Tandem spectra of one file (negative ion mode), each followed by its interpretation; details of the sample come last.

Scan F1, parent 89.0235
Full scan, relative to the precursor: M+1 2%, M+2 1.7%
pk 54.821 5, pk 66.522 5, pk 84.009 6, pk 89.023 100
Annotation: Ion formula C3H5O3-; adduct and structure open. A better scan would help confirm this. Elutes at 1.5 min. Energy setting: 57.

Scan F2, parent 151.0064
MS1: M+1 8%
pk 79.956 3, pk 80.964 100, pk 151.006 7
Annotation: [M-H]- of C4H8O4S, probably 3-oxobutane-1-sulfonic acid, CC(=O)CCS(=O)(=O)O. Confidence 0.71. Elutes at 1.6 min. Energy setting: 57.
Assigned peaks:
- m/z 151.006 C4H7O4S- precursor
- m/z 80.964 HO3S- (C4H6O lost)
Possible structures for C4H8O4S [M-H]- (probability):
- 3-oxobutane-1-sulfonic acid, CC(=O)CCS(=O)(=O)O 0.71
- none of these 0.29

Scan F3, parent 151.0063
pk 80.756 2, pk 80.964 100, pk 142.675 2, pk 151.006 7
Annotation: Ion C4H7O4S-, likely [M-H]- of C4H8O4S; structure open. A better scan would help confirm this. Confidence 0.73. Elutes at 1.5 min. Energy setting: 57.
Assigned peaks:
- m/z 151.006 C4H7O4S- precursor
- m/z 80.964 HO3S- (C4H6O lost)
Possible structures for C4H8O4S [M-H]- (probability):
- C=C(CO)CS(=O)(=O)O (in silico) 0.08
- 3-oxobutane-1-sulfonic acid, CC(=O)CCS(=O)(=O)O 0.06
- none of these 0.86

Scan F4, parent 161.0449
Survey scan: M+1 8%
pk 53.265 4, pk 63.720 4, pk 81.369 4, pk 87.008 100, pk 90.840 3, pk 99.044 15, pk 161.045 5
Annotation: Ion formula C6H9O5-; adduct and structure open. Confidence 1.00. Elutes at 1.6 min. Energy setting: 57.
Assigned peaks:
- m/z 161.045 C6H9O5- precursor
- m/z 99.044 C5H7O2- (CH2O3 lost)
- m/z 87.008 C3H3O3- (C3H6O2 lost)

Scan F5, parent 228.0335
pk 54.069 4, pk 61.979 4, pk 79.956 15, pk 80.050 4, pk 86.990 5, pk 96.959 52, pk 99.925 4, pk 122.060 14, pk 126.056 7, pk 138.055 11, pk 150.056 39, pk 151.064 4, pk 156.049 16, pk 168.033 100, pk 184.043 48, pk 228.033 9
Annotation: Ion C9H10NO4S-, likely [M-H]- of C9H11NO4S; structure open. Confidence 0.74. The spectrum may be mixed. Elutes at 1.6 min. Energy setting: 57.
Assigned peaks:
- m/z 228.033 C9H10NO4S- precursor
- m/z 184.043 C8H10NO2S- (CO2 lost)
- m/z 156.049 C7H10NOS- (C2O3 lost)
- m/z 150.056 C8H8NO2- (CH2O2S lost)
- m/z 138.055 C7H8NO2- (C2H2O2S lost)
- m/z 126.056 C6H8NO2-
- m/z 122.060 C7H8NO-
- m/z 96.959 HO4S-
- m/z 86.990 C3H3OS-
- m/z 80.050 C5H6N-

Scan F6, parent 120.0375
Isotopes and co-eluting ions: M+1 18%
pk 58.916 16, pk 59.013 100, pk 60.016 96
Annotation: Ion formula C4H7O4-; adduct and structure open. The selected precursor is its M+1 isotope peak. Elutes at 1.6 min. Energy setting: 57.

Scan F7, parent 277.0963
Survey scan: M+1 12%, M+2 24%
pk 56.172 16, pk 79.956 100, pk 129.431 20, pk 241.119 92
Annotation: Ion formula probably C11H18ClN2O4-. This ion alone may not settle the call. Elutes at 1.6 min. Energy setting: 57.

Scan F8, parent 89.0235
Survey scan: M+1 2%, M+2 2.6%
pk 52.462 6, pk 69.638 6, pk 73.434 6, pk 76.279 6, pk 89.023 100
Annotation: Ion formula C3H5O3-; adduct and structure open. A better scan would help confirm this. Elutes at 1.6 min. Energy setting: 57.

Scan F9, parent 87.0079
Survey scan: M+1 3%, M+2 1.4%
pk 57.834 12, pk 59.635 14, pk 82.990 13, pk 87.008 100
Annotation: Ion formula C3H3O3-; adduct and structure open. Possibly formed in the source. Elutes at 1.5 min. Energy setting: 57.

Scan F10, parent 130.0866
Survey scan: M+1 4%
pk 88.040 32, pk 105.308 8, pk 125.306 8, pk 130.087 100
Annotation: Ion formula C6H12NO2-; adduct and structure open. A better scan would help confirm this. Confidence 0.98. Elutes at 1.6 min. Energy setting: 57.
Assigned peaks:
- m/z 130.087 C6H12NO2- precursor
- m/z 88.040 C3H6NO2- (C3H6 lost)

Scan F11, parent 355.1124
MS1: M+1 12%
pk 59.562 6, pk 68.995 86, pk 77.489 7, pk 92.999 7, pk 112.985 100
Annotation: Ion C13H18F3N2O6-, likely [M+CF3COO]- of C11H18N2O4; structure open. This ion alone may not settle the call. Confidence 0.93. Elutes at 1.6 min. Energy setting: 57.
Assigned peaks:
- m/z 112.985 C2F3O2-
- m/z 68.995 CF3-

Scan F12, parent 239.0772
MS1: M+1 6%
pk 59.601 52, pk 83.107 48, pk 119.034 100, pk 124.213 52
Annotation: Ion formula probably C8H15O8-. A better scan would help confirm this. Elutes at 1.6 min. Energy setting: 57.

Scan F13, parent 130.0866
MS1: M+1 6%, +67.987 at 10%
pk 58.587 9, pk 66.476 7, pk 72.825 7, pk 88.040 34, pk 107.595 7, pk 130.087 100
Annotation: Ion formula C6H12NO2-; adduct and structure open. A better scan would help confirm this. Confidence 0.98. Elutes at 1.5 min. Energy setting: 57.
Assigned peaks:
- m/z 130.087 C6H12NO2- precursor
- m/z 88.040 C3H6NO2- (C3H6 lost)

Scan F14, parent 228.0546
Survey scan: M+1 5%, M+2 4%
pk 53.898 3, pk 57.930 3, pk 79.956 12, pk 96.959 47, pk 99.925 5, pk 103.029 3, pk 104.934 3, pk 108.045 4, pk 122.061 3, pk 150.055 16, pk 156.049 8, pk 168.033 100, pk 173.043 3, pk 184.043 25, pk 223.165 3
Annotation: Ion C6H14NO6S-, likely [M+CH3COO]- of C4H11NO4S; structure open. Confidence 0.73. Elutes at 1.5 min. Energy setting: 57.
Assigned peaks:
- m/z 168.033 C4H10NO4S- (C2H4O2 lost)
- m/z 156.049 C3H10NO6- (C3H4S lost)
- m/z 96.959 HO4S-
Possible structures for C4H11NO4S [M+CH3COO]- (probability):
- [2-(dimethylamino)ethoxy]sulfonic acid, CN(C)CCOS(=O)(=O)O 0.10
- (2-amino-2-methylpropyl) hydrogen sulfate, CC(C)(N)COS(=O)(=O)O 0.04
- 2-(ethylamino)ethyl hydrogen sulfate, CCNCCOS(=O)(=O)O 0.03
- none of these 0.83

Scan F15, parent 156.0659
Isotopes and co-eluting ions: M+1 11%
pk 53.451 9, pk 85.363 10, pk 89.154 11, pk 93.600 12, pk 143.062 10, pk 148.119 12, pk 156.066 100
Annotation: Ion formula probably C7H10NO3-. A better scan would help confirm this. Elutes at 1.6 min. Energy setting: 57.

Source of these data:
MS platform: Thermo Q Exactive HF hybrid Orbitrap
Material: bacterial growth medium
Treatment: Econazolenitrate
Run type: medium control
Medium: Brain Heart Infusion
Dose: 20 µM
Sample: sample source: bacterial growth media
Dataset: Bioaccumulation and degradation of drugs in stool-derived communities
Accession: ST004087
